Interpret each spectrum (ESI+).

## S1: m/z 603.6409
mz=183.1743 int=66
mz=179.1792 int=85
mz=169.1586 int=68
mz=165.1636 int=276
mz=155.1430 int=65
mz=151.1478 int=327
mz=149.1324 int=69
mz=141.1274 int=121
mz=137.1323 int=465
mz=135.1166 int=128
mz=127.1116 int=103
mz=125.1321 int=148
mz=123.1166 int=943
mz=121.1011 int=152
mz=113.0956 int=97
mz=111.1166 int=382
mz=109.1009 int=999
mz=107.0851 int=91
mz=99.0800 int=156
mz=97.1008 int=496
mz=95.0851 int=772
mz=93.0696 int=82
Tentative composition C42H83O+. Confidence 0.74. Eluted at 70.0 min.
Peaks: m/z 183.1743 C12H23O+; m/z 179.1792 C13H23+; m/z 169.1586 C11H21O+; m/z 165.1636 C12H21+; m/z 155.1430 C10H19O+; m/z 151.1478 C11H19+; m/z 149.1324 C11H17+; m/z 141.1274 C9H17O+; m/z 137.1323 C10H17+; m/z 135.1166 C10H15+; m/z 127.1116 C8H15O+; m/z 125.1321 C9H17+; m/z 123.1166 C9H15+; m/z 121.1011 C9H13+; m/z 113.0956 C7H13O+; m/z 111.1166 C8H15+; m/z 109.1009 C8H13+; m/z 107.0851 C8H11+; m/z 99.0800 C6H11O+; m/z 97.1008 C7H13+; m/z 95.0851 C7H11+; m/z 93.0696 C7H9+

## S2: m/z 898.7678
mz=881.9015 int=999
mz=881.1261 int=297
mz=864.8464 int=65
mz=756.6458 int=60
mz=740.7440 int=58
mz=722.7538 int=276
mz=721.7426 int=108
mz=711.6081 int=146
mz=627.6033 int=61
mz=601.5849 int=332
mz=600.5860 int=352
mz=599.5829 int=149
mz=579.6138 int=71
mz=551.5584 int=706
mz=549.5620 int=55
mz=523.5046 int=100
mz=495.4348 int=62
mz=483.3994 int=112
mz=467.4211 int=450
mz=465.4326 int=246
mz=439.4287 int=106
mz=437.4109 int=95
Tentative composition C57H102NO6+. The selected precursor is its M+2 isotope peak. Eluted at 70.0 min.

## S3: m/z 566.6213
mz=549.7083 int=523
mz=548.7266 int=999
The ion is C38H80NO+. A better scan would help confirm this. Eluted at 70.1 min.

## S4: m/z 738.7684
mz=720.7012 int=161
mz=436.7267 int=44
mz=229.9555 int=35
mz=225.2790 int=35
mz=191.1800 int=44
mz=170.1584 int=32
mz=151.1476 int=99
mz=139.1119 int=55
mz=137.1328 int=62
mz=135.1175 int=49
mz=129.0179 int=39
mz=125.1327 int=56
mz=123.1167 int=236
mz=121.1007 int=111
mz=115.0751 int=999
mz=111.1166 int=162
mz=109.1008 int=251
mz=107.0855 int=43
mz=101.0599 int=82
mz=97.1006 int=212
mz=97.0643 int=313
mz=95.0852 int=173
Formula candidates: C48H100NO3+ (score 0.69, explains 86%). Under C48H100NO3+: main product ions: 191.1800 C14H23+, 151.1476 C11H19+, 139.1119 C9H15O+, 137.1328 C10H17+, 135.1175 C10H15+, 125.1327 C9H17+, 123.1167 C9H15+, 121.1007 C9H13+, 115.0751 C6H11O2+, 111.1166 C8H15+, 109.1008 C8H13+, 107.0855 C8H11+, 101.0599 C5H9O2+, 97.1006 C7H13+, 97.0643 C6H9O+, 95.0852 C7H11+. Eluted at 70.1 min.

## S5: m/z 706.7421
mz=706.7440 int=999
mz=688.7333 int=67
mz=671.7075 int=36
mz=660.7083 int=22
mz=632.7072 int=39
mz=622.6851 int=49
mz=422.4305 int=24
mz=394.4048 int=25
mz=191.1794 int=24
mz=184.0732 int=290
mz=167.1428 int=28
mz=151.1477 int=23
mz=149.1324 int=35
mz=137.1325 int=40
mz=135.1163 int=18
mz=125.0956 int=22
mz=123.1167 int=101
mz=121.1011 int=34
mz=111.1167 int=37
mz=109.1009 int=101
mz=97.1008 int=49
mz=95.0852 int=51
Neutral losses: H2O to 688.7333, H2O + NH3 to 671.7075. Small ions: 151.1477 C11H19+, 149.1324 C11H17+, 137.1325 C10H17+, 135.1163 C10H15+, 123.1167 C9H15+, 121.1011 C9H13+, 111.1167 C8H15+, 109.1009 C8H13+, 97.1008 C7H13+, 95.0852 C7H11+. Eluted at 70.1 min.

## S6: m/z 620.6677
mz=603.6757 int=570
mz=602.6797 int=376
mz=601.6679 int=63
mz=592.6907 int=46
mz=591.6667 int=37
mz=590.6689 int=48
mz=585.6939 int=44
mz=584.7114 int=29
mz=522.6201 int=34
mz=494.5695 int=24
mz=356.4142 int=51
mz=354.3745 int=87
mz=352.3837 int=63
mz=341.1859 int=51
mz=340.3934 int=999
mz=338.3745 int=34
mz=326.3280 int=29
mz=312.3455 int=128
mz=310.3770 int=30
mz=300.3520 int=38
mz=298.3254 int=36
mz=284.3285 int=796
Tentative composition C42H86NO+. A better scan would help confirm this. Eluted at 70.2 min.

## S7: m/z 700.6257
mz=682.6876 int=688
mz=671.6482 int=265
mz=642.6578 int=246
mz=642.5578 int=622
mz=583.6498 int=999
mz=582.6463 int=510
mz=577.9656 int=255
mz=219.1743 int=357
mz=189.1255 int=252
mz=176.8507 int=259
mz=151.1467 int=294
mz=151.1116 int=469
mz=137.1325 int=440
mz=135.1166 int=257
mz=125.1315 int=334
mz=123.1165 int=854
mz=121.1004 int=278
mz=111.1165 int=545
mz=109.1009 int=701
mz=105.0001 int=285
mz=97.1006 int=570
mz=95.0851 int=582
Tentative composition C42H86NO4S+. A better scan would help confirm this. Eluted at 70.3 min.

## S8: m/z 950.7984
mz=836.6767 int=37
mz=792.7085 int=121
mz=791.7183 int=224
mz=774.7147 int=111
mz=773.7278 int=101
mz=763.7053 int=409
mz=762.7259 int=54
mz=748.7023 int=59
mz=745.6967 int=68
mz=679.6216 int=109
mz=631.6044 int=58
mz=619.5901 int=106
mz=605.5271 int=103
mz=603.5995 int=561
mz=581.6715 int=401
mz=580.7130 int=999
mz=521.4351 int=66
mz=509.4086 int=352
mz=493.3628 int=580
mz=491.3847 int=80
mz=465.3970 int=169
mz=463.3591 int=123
Tentative composition C57H108NO9+. A better scan would help confirm this. Eluted at 70.3 min.

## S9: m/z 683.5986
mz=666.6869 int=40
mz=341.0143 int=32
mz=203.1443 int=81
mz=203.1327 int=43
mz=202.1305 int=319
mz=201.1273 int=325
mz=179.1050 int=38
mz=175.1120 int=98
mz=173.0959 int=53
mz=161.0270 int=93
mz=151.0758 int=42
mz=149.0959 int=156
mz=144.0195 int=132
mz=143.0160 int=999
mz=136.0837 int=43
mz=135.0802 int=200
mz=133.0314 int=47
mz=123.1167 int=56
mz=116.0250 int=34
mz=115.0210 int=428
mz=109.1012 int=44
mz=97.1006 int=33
Tentative composition C42H83O4S+. Confidence 0.59. Eluted at 70.3 min.
Ranked candidates for C42H82O4S [M+H]+: octadecyl 3-(3-octadecoxy-3-oxopropyl)sulfanylpropanoate, CCCCCCCCCCCCCCCCCCOC(=O)CCSCCC(=O)OCCCCCCCCCCCCCCCCCC, p=0.48; something else, p=0.52
Peaks: m/z 201.1273 C14H17O+; m/z 175.1120 C12H15O+; m/z 173.0959 C12H13O+; m/z 161.0270 C6H9O3S+; m/z 151.0758 C9H11O2+; m/z 149.0959 C10H13O+; m/z 143.0160 C6H7O2S+; m/z 135.0802 C9H11O+; m/z 133.0314 C5H9O2S+; m/z 123.1167 C9H15+; m/z 115.0210 C5H7OS+; m/z 109.1012 C8H13+

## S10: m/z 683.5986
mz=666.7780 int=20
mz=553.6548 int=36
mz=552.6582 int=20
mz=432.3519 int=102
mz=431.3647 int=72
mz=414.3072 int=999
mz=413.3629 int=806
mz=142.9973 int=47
Tentative composition C42H83O4S+. A better scan would help confirm this. Some main peaks are unassigned, so the spectrum may be mixed. Eluted at 70.3 min.

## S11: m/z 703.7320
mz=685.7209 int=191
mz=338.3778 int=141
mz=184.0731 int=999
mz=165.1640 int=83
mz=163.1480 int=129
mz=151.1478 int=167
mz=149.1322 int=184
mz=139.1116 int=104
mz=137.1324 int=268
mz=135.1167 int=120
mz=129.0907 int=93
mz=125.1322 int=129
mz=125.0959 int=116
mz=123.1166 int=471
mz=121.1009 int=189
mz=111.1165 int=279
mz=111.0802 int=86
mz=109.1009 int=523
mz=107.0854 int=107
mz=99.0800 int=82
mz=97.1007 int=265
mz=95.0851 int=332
Neutral losses: H2O to 685.7209. Small ions: 165.1640 C12H21+, 163.1480 C12H19+, 151.1478 C11H19+, 149.1322 C11H17+, 139.1116 C9H15O+, 137.1324 C10H17+, 135.1167 C10H15+, 125.1322 C9H17+, 125.0959 C8H13O+, 123.1166 C9H15+, 121.1009 C9H13+, 111.1165 C8H15+, 109.1009 C8H13+, 107.0854 C8H11+, 97.1007 C7H13+, 95.0851 C7H11+. Eluted at 70.3 min.

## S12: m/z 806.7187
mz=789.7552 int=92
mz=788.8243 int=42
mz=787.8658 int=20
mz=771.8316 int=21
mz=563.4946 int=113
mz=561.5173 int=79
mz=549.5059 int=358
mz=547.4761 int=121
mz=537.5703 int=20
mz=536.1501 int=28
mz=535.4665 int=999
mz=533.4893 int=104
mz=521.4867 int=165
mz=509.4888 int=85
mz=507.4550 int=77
The ion is C50H96NO6+. Some main peaks are unassigned, so the spectrum may be mixed. Eluted at 70.4 min.

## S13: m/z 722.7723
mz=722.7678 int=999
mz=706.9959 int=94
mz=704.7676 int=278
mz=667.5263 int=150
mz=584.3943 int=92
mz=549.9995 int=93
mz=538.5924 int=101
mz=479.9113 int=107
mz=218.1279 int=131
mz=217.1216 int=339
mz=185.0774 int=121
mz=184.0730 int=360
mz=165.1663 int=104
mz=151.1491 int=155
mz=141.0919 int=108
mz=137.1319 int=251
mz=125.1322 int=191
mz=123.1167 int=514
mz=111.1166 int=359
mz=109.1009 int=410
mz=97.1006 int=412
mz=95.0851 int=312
Formula candidates: C48H100NO2+ (score 0.63, explains 54%). Under C48H100NO2+: fragment formulas: 538.5924 C36H76NO+, 137.1319 C10H17+, 125.1322 C9H17+, 123.1167 C9H15+, 111.1166 C8H15+, 109.1009 C8H13+, 97.1006 C7H13+, 95.0851 C7H11+. Eluted at 70.4 min.

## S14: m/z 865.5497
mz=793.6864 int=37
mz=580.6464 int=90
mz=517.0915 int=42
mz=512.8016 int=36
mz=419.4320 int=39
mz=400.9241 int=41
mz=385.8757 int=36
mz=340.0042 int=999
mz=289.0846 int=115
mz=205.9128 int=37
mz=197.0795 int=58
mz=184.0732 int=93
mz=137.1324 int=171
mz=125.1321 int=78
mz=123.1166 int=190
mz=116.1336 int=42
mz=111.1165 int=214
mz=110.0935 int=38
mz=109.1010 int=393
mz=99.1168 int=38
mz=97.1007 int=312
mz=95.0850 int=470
Small ions: 137.1324 C10H17+, 125.1321 C9H17+, 123.1166 C9H15+, 111.1165 C8H15+, 109.1010 C8H13+, 97.1007 C7H13+, 95.0850 C7H11+. Eluted at 70.5 min.

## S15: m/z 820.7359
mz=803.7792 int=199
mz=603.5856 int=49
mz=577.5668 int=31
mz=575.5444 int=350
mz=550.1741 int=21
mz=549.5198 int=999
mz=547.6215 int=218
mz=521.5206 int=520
The ion is C51H98NO6+. A better scan would help confirm this. Eluted at 70.5 min.

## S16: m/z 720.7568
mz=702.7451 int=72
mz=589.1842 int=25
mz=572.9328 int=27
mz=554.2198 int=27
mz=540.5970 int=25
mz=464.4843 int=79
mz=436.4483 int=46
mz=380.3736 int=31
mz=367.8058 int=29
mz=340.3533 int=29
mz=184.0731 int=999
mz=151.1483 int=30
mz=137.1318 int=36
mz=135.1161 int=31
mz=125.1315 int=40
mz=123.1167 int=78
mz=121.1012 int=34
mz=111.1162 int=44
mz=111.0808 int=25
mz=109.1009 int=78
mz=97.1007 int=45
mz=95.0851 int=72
Small ions: 123.1167 C9H15+, 109.1009 C8H13+, 95.0851 C7H11+. Eluted at 70.5 min.

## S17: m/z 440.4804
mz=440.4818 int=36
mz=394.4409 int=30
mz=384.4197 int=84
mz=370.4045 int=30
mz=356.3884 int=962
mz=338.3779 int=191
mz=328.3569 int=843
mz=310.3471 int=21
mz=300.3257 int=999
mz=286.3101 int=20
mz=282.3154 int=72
Tentative composition C29H62NO+. This spectrum alone may not be enough to confirm it. Confidence 0.61. Eluted at 70.5 min.
Peaks: m/z 440.4818 C29H62NO+ precursor; m/z 384.4197 C25H54NO+; m/z 356.3884 C23H50NO+; m/z 338.3779 C23H48N+; m/z 328.3569 C21H46NO+; m/z 300.3257 C19H42NO+; m/z 282.3154 C19H40N+

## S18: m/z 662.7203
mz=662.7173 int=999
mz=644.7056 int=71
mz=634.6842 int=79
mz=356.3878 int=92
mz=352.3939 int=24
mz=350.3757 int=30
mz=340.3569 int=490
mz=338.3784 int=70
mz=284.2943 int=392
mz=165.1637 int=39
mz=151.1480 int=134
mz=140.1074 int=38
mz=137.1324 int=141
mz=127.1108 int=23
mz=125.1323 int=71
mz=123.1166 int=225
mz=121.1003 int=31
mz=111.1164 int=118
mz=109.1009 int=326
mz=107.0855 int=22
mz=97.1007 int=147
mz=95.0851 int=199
Small ions: 165.1637 C12H21+, 151.1480 C11H19+, 140.1074 C8H14NO+, 137.1324 C10H17+, 125.1323 C9H17+, 123.1166 C9H15+, 121.1003 C9H13+, 111.1164 C8H15+, 109.1009 C8H13+, 97.1007 C7H13+, 95.0851 C7H11+. Eluted at 70.6 min.

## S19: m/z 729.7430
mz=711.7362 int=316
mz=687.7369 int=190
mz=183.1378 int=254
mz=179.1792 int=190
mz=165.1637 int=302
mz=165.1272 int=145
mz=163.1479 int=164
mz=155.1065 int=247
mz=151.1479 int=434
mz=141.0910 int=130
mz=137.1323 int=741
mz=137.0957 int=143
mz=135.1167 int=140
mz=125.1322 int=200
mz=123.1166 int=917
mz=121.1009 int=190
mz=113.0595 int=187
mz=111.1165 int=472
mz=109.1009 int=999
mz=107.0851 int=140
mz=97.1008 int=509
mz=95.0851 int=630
Neutral losses: H2O to 711.7362. Formula candidates: C50H97O2+ (score 0.83, explains 100%). The first would be C50H96O2 as [M+H]+. Under C50H97O2+: fragment formulas: 711.7362 C50H95O+, 687.7369 C48H95O+, 183.1378 C11H19O2+, 179.1792 C13H23+, 165.1637 C12H21+, 165.1272 C11H17O+, 163.1479 C12H19+, 155.1065 C9H15O2+, 151.1479 C11H19+, 141.0910 C8H13O2+, 137.1323 C10H17+, 137.0957 C9H13O+, 135.1167 C10H15+, 125.1322 C9H17+, 123.1166 C9H15+, 121.1009 C9H13+, 113.0595 C6H9O2+, 111.1165 C8H15+, 109.1009 C8H13+, 107.0851 C8H11+, 97.1008 C7H13+, 95.0851 C7H11+. Eluted at 70.6 min.

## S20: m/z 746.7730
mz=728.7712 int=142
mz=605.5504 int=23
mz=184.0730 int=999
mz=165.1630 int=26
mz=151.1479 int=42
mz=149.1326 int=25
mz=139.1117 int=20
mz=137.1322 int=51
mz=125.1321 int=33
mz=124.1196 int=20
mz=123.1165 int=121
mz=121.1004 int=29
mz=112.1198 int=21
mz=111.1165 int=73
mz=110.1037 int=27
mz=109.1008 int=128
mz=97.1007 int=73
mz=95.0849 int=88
Small ions: 137.1322 C10H17+, 123.1165 C9H15+, 111.1165 C8H15+, 109.1008 C8H13+, 97.1007 C7H13+, 95.0849 C7H11+. Eluted at 70.8 min.

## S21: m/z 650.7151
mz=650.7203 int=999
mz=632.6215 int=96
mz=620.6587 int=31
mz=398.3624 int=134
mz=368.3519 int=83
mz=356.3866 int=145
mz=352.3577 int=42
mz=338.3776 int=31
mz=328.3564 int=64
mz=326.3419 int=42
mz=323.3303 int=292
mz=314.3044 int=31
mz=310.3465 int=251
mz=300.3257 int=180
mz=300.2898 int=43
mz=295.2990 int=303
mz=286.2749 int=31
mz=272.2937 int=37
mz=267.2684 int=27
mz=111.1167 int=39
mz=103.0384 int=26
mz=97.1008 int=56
Tentative composition C44H92NO+. A better scan would help confirm this. Confidence 0.80. Eluted at 70.8 min.
Peaks: m/z 650.7203 C44H92NO+ precursor; m/z 356.3866 C23H50NO+; m/z 338.3776 C23H48N+; m/z 328.3564 C21H46NO+; m/z 326.3419 C21H44NO+; m/z 323.3303 C22H43O+; m/z 310.3465 C21H44N+; m/z 300.3257 C19H42NO+; m/z 295.2990 C20H39O+; m/z 272.2937 C17H38NO+; m/z 267.2684 C18H35O+; m/z 111.1167 C8H15+; m/z 97.1008 C7H13+

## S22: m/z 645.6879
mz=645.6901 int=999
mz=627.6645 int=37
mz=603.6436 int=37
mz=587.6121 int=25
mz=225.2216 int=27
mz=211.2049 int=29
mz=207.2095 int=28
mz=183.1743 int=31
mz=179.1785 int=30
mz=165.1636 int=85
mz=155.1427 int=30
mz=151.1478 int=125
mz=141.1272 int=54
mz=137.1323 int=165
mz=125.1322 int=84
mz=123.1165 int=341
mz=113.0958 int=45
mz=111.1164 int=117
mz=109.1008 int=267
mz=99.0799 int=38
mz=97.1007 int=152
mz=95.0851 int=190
Neutral losses: C3H6 to 603.6436. Formula candidates: C45H89O+ (score 0.64, explains 97%). The first would be C45H88O as [M+H]+. Under C45H89O+: peaks explained: 603.6436 C42H83O+, 587.6121 C41H79O+, 225.2216 C15H29O+, 211.2049 C14H27O+, 207.2095 C15H27+, 183.1743 C12H23O+, 179.1785 C13H23+, 165.1636 C12H21+, 155.1427 C10H19O+, 151.1478 C11H19+, 141.1272 C9H17O+, 137.1323 C10H17+, 125.1322 C9H17+, 123.1165 C9H15+, 113.0958 C7H13O+, 111.1164 C8H15+, 109.1008 C8H13+, 99.0799 C6H11O+, 97.1007 C7H13+, 95.0851 C7H11+. Eluted at 71.0 min.

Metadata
Organism: Homo sapiens
Acquired on: LTQ Orbitrap Velos
Run details: material: primary human microvascular endothelial cells; time: 0 h; extract: MPLEx chloroform phase (lipids); treatment: mock infection; method: lipidomics, positive mode, HSS T3 column, LTQ Orbitrap Velos
Project: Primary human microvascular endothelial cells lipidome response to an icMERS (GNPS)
Tags: omics, lipidomics, MERS-CoV
